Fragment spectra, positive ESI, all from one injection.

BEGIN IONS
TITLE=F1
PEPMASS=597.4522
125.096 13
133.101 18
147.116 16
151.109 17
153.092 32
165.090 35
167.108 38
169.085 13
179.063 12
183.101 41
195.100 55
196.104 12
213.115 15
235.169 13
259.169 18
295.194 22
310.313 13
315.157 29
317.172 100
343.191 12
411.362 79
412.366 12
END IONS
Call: Low-mass fragments fit 167.108 C10H15O2+, 153.092 C9H13O2+, 133.101 C10H13+. Formula: undetermined. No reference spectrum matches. RT = 9.0 min

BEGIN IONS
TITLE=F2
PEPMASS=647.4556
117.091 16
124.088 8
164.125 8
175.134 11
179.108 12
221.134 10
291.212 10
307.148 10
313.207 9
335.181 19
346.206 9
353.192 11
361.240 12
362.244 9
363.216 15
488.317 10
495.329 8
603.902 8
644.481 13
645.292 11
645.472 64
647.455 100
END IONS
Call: Low-mass fragments fit 117.091 C6H13O2+. Formula: undetermined. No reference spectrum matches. RT = 9.3 min

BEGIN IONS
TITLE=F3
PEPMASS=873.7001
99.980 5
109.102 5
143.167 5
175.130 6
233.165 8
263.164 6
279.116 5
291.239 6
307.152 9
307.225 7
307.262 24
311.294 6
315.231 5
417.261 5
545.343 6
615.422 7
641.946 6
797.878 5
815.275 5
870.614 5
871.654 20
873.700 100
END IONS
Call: Low-mass fragments fit 109.102 C8H13+. Formula: undetermined. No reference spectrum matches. RT = 9.7 min

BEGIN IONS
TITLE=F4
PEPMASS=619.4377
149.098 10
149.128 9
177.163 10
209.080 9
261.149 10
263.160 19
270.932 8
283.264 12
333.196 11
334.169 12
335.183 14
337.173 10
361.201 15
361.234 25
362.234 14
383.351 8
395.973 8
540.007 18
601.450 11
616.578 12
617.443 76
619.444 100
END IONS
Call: Low-mass fragments fit 149.128 C6H17N2O2+. Formula: undetermined. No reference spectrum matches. RT = 9.0 min

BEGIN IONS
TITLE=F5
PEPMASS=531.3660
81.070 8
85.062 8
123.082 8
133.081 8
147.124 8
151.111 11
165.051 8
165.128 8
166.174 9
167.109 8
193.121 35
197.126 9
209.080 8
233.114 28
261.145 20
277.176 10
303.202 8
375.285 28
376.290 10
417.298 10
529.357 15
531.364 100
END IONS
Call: Best ion formula, uncertain: C30H52NaO6+. Confidence 0.76. RT = 8.8 min.
Peaks: 81.070: C6H9+ | 151.111: C10H15O+ | 165.051: C7H10NaO3+ | 165.128: C11H17O+ | 193.121: C12H17O2+ | 209.080: C11H13O4+ | 233.114: C12H18NaO3+ | 261.145: C14H22NaO3+ | 277.176: C15H26NaO3+ | 375.285: C22H40NaO3+ loss of C8H12O3 | 531.364: precursor

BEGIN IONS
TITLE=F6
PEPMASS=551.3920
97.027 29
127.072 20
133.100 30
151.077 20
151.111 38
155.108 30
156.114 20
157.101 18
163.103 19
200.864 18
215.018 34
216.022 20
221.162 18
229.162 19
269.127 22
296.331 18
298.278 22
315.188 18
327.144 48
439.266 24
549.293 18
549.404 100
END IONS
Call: Best ion formula, uncertain: C30H56NaO7+. This scan alone may not settle the call. RT = 9.0 min

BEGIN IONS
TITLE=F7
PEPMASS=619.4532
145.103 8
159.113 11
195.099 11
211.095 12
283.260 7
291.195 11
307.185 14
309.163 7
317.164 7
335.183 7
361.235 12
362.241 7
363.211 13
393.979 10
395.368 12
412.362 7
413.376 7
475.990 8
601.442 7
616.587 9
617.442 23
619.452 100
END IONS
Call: Losses from the precursor: H2O to 601.442. Formula: undetermined. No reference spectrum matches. RT = 9.0 min

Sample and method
Source: Homo sapiens
Mass spectrometer: maXis
Clinical group: transplant recipients, chronic illness
Method: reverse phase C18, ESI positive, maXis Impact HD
Extract: methanol 100%
Material: face skin swab
Time: lab visit
Treatment: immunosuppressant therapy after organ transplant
Side: Left
Title: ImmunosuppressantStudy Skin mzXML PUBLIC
